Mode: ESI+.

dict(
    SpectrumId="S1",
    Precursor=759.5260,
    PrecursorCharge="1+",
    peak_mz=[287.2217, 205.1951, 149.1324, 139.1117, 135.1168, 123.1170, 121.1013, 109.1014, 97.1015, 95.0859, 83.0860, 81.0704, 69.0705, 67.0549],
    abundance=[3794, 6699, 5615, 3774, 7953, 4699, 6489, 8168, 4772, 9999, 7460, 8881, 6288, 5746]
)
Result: Fragments with one fitting formula: 109.1014 C8H13+, 97.1015 C7H13+, 95.0859 C7H11+, 83.0860 C6H11+, 81.0704 C6H9+, 69.0705 C5H9+, 67.0549 C5H7+. RT 407 s.

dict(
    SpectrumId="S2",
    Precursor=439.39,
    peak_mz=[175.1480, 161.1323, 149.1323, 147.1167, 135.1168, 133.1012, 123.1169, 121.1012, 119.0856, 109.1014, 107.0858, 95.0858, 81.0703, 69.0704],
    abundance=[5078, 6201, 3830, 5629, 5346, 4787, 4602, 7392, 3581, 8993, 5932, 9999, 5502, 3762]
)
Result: Fragments with one fitting formula: 119.0856 C9H11+, 109.1014 C8H13+, 107.0858 C8H11+, 95.0858 C7H11+, 81.0703 C6H9+, 69.0704 C5H9+. RT 401 s.

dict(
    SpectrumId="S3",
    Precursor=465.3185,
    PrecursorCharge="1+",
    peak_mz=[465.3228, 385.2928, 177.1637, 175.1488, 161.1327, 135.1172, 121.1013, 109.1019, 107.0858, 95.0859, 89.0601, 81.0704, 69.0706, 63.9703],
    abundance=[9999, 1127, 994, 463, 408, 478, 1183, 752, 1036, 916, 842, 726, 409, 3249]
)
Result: Fragments with one fitting formula: 109.1019 C8H13+, 107.0858 C8H11+, 95.0859 C7H11+, 89.0601 C4H9O2+, 81.0704 C6H9+, 69.0706 C5H9+. RT 405 s.

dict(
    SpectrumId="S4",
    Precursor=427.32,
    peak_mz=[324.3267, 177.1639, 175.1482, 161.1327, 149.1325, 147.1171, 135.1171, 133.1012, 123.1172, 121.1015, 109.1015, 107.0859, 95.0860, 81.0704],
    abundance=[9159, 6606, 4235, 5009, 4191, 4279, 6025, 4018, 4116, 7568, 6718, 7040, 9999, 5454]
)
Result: Fragments with one fitting formula: 109.1015 C8H13+, 107.0859 C8H11+, 95.0860 C7H11+, 81.0704 C6H9+. RT 392 s.

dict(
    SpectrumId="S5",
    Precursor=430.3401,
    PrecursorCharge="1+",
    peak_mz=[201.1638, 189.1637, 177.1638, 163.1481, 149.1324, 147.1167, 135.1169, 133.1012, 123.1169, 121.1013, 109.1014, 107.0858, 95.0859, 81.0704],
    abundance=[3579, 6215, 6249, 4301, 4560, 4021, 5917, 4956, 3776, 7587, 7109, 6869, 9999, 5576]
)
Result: Ion formula C28H45O3+; adduct and structure open. What was isolated is the M+1 isotope of that ion. Estimated probability 0.93. RT 376 s.

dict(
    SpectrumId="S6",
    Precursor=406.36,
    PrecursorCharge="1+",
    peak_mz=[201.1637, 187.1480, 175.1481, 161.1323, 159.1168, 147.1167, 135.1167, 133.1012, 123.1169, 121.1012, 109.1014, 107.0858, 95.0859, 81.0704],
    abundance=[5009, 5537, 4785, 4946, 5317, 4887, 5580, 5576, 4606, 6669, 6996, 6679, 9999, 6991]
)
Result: Fragments with one fitting formula: 109.1014 C8H13+, 107.0858 C8H11+, 95.0859 C7H11+, 81.0704 C6H9+. RT 380 s.

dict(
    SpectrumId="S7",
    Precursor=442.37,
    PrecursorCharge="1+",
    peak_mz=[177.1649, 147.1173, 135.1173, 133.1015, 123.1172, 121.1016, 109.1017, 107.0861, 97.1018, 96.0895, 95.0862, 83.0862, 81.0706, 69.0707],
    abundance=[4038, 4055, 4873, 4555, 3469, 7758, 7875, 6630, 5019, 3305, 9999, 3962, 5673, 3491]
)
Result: Fragments with one fitting formula: 109.1017 C8H13+, 107.0861 C8H11+, 97.1018 C7H13+, 95.0862 C7H11+, 83.0862 C6H11+, 81.0706 C6H9+, 69.0707 C5H9+. RT 388 s.

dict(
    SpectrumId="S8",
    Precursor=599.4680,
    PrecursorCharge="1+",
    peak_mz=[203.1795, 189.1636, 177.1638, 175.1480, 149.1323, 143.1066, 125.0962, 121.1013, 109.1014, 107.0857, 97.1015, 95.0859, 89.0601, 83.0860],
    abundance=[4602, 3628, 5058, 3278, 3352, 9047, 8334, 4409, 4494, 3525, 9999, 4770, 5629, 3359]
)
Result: Fragments with one fitting formula: 125.0962 C8H13O+, 109.1014 C8H13+, 107.0857 C8H11+, 97.1015 C7H13+, 95.0859 C7H11+, 89.0601 C4H9O2+, 83.0860 C6H11+. RT 394 s.

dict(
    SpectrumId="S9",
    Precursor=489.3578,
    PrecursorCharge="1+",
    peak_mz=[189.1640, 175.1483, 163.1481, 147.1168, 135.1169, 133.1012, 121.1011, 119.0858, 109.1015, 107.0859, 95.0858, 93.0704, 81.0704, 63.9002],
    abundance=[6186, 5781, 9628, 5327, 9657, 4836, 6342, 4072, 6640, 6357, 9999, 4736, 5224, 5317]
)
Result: Fragments with one fitting formula: 119.0858 C9H11+, 109.1015 C8H13+, 107.0859 C8H11+, 95.0858 C7H11+, 93.0704 C7H9+, 81.0704 C6H9+. RT 391 s.

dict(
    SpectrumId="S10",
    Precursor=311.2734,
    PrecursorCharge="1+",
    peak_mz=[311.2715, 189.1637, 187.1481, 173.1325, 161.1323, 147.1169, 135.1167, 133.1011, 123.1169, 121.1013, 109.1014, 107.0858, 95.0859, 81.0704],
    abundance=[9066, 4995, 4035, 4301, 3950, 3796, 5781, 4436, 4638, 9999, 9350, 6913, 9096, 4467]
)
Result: Fragments with one fitting formula: 109.1014 C8H13+, 107.0858 C8H11+, 95.0859 C7H11+, 81.0704 C6H9+. RT 388 s.

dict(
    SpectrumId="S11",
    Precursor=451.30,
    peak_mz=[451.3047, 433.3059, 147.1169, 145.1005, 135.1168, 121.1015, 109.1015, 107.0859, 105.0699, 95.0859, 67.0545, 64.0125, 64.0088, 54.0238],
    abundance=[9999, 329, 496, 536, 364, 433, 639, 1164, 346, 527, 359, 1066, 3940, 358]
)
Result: Fragments with one fitting formula: 109.1015 C8H13+, 107.0859 C8H11+, 105.0699 C8H9+, 95.0859 C7H11+, 67.0545 C5H7+. RT 389 s.

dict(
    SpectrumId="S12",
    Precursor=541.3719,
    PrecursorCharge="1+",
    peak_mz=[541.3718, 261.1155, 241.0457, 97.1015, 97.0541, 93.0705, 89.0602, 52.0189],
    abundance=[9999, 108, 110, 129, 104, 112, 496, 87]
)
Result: Fragments with one fitting formula: 97.1015 C7H13+, 93.0705 C7H9+, 89.0602 C4H9O2+, 52.0189 C3H2N+. RT 397 s.

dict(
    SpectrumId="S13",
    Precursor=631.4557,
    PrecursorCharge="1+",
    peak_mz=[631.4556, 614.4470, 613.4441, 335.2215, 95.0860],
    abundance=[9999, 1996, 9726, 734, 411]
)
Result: Unassigned. RT 393 s.

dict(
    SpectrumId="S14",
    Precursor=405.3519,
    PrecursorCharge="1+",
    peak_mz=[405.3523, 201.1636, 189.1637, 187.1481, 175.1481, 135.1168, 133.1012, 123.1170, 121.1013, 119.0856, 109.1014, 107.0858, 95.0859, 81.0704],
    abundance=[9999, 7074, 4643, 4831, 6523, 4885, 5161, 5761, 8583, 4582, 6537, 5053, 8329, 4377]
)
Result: Fragments with one fitting formula: 119.0856 C9H11+, 109.1014 C8H13+, 107.0858 C8H11+, 95.0859 C7H11+, 81.0704 C6H9+. RT 396 s.

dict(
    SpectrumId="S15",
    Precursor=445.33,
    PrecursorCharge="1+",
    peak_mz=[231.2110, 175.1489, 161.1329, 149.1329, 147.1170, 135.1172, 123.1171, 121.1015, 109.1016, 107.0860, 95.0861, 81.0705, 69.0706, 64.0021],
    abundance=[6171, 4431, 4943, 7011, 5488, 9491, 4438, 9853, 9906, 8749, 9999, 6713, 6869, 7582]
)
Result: Fragments with one fitting formula: 109.1016 C8H13+, 107.0860 C8H11+, 95.0861 C7H11+, 81.0705 C6H9+, 69.0706 C5H9+. RT 416 s.

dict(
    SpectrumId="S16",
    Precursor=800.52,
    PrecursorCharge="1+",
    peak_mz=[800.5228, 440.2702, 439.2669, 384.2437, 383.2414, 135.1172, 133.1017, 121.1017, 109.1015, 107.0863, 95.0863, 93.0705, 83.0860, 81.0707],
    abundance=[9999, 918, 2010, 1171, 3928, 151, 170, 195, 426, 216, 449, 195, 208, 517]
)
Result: Fragments with one fitting formula: 109.1015 C8H13+, 107.0863 C8H11+, 95.0863 C7H11+, 83.0860 C6H11+, 81.0707 C6H9+. RT 409 s.

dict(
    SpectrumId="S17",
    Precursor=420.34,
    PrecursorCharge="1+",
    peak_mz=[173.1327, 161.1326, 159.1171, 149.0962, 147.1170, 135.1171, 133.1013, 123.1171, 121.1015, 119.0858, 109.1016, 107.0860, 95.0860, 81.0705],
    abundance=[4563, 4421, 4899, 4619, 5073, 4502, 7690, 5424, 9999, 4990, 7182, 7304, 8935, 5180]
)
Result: Fragments with one fitting formula: 149.0962 C10H13O+, 119.0858 C9H11+, 109.1016 C8H13+, 107.0860 C8H11+, 95.0860 C7H11+, 81.0705 C6H9+. RT 403 s.

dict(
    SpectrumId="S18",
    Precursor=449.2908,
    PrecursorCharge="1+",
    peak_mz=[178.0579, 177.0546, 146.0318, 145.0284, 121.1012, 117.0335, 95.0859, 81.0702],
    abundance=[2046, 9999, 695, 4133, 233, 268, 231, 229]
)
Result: Unknown. RT 408 s.

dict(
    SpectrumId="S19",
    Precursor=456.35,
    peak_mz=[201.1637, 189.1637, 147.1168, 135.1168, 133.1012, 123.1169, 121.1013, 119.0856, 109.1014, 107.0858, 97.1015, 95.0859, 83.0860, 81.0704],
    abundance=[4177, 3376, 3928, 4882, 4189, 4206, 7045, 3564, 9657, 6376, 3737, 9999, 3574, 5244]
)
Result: Fragments with one fitting formula: 119.0856 C9H11+, 109.1014 C8H13+, 107.0858 C8H11+, 97.1015 C7H13+, 95.0859 C7H11+, 83.0860 C6H11+, 81.0704 C6H9+. RT 390 s.

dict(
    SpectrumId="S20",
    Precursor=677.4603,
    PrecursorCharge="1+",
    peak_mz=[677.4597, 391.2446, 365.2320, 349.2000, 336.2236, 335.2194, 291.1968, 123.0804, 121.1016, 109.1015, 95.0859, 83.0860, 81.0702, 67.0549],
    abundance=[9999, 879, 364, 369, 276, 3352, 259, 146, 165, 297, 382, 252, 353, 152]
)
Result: Fragments with one fitting formula: 109.1015 C8H13+, 95.0859 C7H11+, 83.0860 C6H11+, 81.0702 C6H9+. RT 400 s.

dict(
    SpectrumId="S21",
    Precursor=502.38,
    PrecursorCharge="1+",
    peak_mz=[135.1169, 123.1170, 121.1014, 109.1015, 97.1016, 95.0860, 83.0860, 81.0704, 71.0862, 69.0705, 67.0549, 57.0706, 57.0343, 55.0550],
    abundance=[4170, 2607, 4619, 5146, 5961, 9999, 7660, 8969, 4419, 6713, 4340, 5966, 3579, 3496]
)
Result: Fragments with one fitting formula: 109.1015 C8H13+, 97.1016 C7H13+, 95.0860 C7H11+, 83.0860 C6H11+, 81.0704 C6H9+, 71.0862 C5H11+, 69.0705 C5H9+, 67.0549 C5H7+, 57.0706 C4H9+, 57.0343 C3H5O+, 55.0550 C4H7+. RT 399 s.

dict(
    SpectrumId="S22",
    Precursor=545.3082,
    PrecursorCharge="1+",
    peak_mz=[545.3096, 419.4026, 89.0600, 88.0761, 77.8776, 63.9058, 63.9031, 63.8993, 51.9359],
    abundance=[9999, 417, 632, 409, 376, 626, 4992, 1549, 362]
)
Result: Fragments with one fitting formula: 89.0600 C4H9O2+, 88.0761 C4H10NO+. RT 387 s.

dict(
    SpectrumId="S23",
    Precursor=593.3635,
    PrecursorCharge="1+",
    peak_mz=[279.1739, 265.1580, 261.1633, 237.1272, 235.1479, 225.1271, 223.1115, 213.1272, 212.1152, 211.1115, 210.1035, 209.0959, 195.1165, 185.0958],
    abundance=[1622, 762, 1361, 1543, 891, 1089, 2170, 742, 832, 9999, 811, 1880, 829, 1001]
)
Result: No annotation. RT 413 s.

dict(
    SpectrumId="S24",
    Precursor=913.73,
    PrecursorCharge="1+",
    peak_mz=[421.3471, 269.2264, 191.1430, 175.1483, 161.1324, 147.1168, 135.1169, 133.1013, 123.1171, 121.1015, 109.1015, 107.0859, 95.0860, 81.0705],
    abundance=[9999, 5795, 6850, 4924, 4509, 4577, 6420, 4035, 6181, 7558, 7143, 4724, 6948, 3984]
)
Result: Fragments with one fitting formula: 109.1015 C8H13+, 107.0859 C8H11+, 95.0860 C7H11+, 81.0705 C6H9+. RT 415 s.

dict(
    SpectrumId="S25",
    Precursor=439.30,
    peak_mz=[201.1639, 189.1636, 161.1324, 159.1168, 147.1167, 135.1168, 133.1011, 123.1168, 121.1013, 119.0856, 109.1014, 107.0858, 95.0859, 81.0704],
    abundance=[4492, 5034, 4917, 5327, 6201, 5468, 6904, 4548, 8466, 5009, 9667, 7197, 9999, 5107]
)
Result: Fragments with one fitting formula: 119.0856 C9H11+, 109.1014 C8H13+, 107.0858 C8H11+, 95.0859 C7H11+, 81.0704 C6H9+. RT 377 s.

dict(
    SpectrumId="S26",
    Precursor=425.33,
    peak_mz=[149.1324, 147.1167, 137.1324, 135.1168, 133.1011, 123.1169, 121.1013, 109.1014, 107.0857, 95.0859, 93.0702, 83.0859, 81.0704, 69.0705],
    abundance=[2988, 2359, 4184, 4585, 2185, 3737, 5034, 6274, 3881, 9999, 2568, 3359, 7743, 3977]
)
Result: Fragments with one fitting formula: 137.1324 C10H17+, 109.1014 C8H13+, 107.0857 C8H11+, 95.0859 C7H11+, 93.0702 C7H9+, 83.0859 C6H11+, 81.0704 C6H9+, 69.0705 C5H9+. RT 406 s.

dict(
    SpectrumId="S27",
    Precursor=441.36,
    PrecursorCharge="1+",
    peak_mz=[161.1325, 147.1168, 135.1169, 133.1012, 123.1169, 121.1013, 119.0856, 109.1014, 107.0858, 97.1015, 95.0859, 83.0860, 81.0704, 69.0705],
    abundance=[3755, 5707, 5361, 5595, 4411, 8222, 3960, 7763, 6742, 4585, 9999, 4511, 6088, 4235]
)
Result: Fragments with one fitting formula: 119.0856 C9H11+, 109.1014 C8H13+, 107.0858 C8H11+, 97.1015 C7H13+, 95.0859 C7H11+, 83.0860 C6H11+, 81.0704 C6H9+, 69.0705 C5H9+. RT 387 s.

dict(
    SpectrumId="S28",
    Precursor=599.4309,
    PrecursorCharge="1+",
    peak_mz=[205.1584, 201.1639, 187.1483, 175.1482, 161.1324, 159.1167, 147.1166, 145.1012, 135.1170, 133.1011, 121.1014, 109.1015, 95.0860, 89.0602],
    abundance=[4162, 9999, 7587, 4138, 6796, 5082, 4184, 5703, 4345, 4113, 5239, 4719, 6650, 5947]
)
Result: Fragments with one fitting formula: 109.1015 C8H13+, 95.0860 C7H11+, 89.0602 C4H9O2+. RT 404 s.

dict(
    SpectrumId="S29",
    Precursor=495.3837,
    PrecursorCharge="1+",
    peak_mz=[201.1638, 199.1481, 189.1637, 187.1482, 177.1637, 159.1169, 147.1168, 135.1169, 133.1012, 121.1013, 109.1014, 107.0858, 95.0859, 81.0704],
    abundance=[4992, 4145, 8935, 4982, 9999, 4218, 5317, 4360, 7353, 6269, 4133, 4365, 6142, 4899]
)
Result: Fragments with one fitting formula: 109.1014 C8H13+, 107.0858 C8H11+, 95.0859 C7H11+, 81.0704 C6H9+. RT 404 s.

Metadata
Sample origin: Euphorbiaceae
MS platform: Q-Exactive Plus
Preparation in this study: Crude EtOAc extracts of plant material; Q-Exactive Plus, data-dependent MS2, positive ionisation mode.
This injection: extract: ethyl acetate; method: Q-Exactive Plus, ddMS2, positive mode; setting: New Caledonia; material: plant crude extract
Data set: New Caledonian Euphorbiaceae part1
Keywords: euphorbiaceae, new-caledonia
